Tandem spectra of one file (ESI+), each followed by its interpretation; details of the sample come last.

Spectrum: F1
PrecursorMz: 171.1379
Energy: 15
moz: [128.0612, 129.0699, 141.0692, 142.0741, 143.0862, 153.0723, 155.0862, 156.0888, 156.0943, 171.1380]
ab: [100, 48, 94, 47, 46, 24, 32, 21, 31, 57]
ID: Tentative composition C10H19O2+. Some main peaks are unassigned, so the spectrum may be mixed. Retention time: 827 s.

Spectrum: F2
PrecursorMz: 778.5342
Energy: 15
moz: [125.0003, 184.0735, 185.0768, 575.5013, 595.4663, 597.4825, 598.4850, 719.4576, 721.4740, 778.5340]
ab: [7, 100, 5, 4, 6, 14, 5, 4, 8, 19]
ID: C44H77NO8P+; most likely C44H76NO8P as [M+H]+. No structure assigned. Likely class: Glycerophospholipids. Estimated probability 0.89. Retention time: 845 s.
Peak assignments: 778.5340: precursor | 575.5013: C37H67O4+ | 184.0735: C5H15NO4P+ | 125.0003: C2H6O4P+

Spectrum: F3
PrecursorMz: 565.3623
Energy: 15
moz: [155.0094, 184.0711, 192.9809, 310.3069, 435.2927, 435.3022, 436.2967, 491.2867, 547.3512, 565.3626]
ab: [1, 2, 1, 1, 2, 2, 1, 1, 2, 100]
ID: Candidate ion formulas, none certain: C26H53N4O7S+ 0.26. Retention time: 848 s.

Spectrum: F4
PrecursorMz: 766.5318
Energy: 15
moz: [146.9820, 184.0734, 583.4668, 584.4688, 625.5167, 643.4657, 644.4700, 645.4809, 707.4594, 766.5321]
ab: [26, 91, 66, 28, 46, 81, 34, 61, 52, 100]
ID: Tentative composition C41H78NNaO8P+. Estimated probability 0.76. Retention time: 859 s.
Peak assignments: 766.5321: precursor | 707.4594: C38H69NaO8P+ (loss of C3H9N) | 645.4809: C34H71NaO7P+ | 643.4657: C34H69NaO7P+ | 625.5167: C39H70NaO4+ | 146.9820: C2H5NaO4P+

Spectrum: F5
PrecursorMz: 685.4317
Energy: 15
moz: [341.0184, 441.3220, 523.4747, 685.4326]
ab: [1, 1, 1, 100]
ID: Ion formula C42H63NaO4P+; adduct and structure open. Another ion of the same compound would help confirm this. Retention time: 894 s.

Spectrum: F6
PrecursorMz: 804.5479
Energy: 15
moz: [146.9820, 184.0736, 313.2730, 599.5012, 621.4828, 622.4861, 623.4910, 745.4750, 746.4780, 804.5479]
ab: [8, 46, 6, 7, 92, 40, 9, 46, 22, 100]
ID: A weak lead: PC 36:4, C44H80NO8P, [M+Na]+. Estimated probability 0.60. Retention time: 900 s.
Peak assignments: 804.5479: precursor | 745.4750: C41H71NaO8P+ (loss of C3H9N) | 313.2730: C19H37O3+ | 146.9820: C2H5NaO4P+

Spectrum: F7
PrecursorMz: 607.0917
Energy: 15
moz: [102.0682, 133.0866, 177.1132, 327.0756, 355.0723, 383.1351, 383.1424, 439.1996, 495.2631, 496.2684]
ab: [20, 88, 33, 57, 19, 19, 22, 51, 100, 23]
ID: Low-mass fragments fit 133.0866 C6H13O3+. Commonly read as 133.0866 (polyethylene glycol unit), though other structures fit. The spectrum may be mixed. Retention time: 910 s.

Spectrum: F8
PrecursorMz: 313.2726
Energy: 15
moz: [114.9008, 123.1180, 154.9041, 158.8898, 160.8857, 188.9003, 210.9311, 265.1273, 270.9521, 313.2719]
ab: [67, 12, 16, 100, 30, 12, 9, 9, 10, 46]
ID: Tentative composition C19H37O3+. Some main peaks are unassigned, so the spectrum may be mixed. Retention time: 940 s.

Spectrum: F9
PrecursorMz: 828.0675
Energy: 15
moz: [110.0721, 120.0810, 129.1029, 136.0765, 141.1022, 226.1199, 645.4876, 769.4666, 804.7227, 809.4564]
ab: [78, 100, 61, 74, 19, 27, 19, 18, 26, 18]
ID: Low-mass fragments fit 136.0765 C8H10NO+, 129.1029 C6H13N2O+, 120.0810 C8H10N+. Commonly read as 136.0765 (tyrosine immonium), 120.0810 (phenylalanine immonium), though other structures fit. The spectrum may be mixed. Retention time: 954 s.

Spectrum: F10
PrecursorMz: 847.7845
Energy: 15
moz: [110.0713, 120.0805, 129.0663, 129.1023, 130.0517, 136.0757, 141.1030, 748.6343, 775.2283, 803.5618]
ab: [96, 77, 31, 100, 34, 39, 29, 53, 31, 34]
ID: Low-mass fragments fit 141.1030 C7H13N2O+, 136.0757 C8H10NO+, 129.1023 C6H13N2O+, 129.0663 C5H9N2O2+, 120.0805 C8H10N+, 110.0713 C5H8N3+. Commonly read as 136.0757 (tyrosine immonium), 120.0805 (phenylalanine immonium), 110.0713 (histidine immonium), though other structures fit. The spectrum may be mixed. Retention time: 955 s.

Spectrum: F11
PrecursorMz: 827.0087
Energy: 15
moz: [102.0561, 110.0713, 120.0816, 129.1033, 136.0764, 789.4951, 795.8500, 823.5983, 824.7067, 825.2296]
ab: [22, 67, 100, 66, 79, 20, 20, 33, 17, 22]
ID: Low-mass fragments fit 136.0764 C8H10NO+, 120.0816 C8H10N+, 110.0713 C5H8N3+. Commonly read as 136.0764 (tyrosine immonium), 120.0816 (phenylalanine immonium), 110.0713 (histidine immonium), though other structures fit. The spectrum may be mixed. Retention time: 957 s.

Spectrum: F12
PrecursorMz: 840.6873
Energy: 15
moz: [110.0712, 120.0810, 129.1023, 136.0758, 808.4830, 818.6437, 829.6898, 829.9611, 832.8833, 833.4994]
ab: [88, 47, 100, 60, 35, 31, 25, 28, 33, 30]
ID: Low-mass fragments fit 136.0758 C8H10NO+, 129.1023 C6H13N2O+, 120.0810 C8H10N+, 110.0712 C5H8N3+. Commonly read as 136.0758 (tyrosine immonium), 120.0810 (phenylalanine immonium), 110.0712 (histidine immonium), though other structures fit. The spectrum may be mixed. Retention time: 958 s.

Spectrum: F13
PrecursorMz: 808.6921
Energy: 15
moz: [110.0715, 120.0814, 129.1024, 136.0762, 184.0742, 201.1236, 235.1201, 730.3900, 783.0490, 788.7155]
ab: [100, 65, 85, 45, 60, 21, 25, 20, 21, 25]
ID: Low-mass fragments fit 136.0762 C8H10NO+, 129.1024 C6H13N2O+, 120.0814 C8H10N+, 110.0715 C5H8N3+. Commonly read as 136.0762 (tyrosine immonium), 120.0814 (phenylalanine immonium), 110.0715 (histidine immonium), though other structures fit. The spectrum may be mixed. Retention time: 959 s.

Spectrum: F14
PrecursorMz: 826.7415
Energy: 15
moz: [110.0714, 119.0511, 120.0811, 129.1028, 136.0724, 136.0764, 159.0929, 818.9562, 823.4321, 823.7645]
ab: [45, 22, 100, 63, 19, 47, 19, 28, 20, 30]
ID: Low-mass fragments fit 136.0764 C8H10NO+, 129.1028 C6H13N2O+, 120.0811 C8H10N+, 110.0714 C5H8N3+. Commonly read as 136.0764 (tyrosine immonium), 120.0811 (phenylalanine immonium), 110.0714 (histidine immonium), though other structures fit. The spectrum may be mixed. Retention time: 961 s.

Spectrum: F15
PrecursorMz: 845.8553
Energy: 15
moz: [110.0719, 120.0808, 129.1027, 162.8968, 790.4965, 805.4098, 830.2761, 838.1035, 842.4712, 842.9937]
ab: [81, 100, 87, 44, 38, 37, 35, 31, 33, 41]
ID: Low-mass fragments fit 129.1027 C6H13N2O+, 120.0808 C8H10N+. Commonly read as 120.0808 (phenylalanine immonium), though other structures fit. The spectrum may be mixed. Retention time: 961 s.

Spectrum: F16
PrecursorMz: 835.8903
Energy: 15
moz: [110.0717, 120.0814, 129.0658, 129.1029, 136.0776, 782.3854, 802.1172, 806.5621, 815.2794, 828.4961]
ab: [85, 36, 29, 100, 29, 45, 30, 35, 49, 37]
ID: Low-mass fragments fit 129.1029 C6H13N2O+, 129.0658 C5H9N2O2+, 120.0814 C8H10N+. Commonly read as 120.0814 (phenylalanine immonium), though other structures fit. The spectrum may be mixed. Retention time: 963 s.

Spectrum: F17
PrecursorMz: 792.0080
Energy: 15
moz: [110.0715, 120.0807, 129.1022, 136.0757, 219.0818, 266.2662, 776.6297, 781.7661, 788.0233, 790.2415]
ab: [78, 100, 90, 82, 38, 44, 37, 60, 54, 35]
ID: Low-mass fragments fit 136.0757 C8H10NO+, 120.0807 C8H10N+, 110.0715 C5H8N3+. Commonly read as 136.0757 (tyrosine immonium), 120.0807 (phenylalanine immonium), 110.0715 (histidine immonium), though other structures fit. The spectrum may be mixed. Retention time: 965 s.

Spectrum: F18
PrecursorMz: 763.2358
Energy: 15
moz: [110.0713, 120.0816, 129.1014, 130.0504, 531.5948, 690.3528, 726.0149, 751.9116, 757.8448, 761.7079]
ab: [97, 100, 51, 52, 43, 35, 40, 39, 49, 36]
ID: Low-mass fragments fit 130.0504 C5H8NO3+, 120.0816 C8H10N+, 110.0713 C5H8N3+. Commonly read as 120.0816 (phenylalanine immonium), 110.0713 (histidine immonium), though other structures fit. The spectrum may be mixed. Retention time: 967 s.

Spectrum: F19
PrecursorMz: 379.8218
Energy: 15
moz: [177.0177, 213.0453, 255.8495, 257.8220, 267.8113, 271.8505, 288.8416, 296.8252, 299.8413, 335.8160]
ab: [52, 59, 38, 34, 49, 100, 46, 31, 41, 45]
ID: Not annotated. The spectrum may be mixed. Retention time: 1097 s.

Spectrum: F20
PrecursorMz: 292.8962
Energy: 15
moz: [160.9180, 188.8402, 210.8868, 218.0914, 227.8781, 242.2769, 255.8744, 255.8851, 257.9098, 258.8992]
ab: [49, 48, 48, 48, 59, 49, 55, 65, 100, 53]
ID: Tentative composition C9H4BrNaO3P+. Some main peaks are unassigned, so the spectrum may be mixed. The spectrum may be mixed. Retention time: 1272 s.

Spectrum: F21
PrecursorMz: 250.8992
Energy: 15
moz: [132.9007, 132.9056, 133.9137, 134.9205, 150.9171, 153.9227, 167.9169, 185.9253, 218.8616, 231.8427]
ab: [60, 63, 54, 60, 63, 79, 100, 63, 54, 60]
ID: Unknown. The spectrum may be mixed. Retention time: 1411 s.

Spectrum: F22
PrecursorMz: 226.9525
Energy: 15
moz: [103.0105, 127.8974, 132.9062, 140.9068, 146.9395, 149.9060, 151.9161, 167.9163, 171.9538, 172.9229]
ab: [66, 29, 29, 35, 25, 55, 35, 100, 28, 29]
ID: Mass differences fit 3 H2O to 172.9229. Retention time: 1418 s.

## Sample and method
Mass spectrometer: Waters SYNAPT G2-S
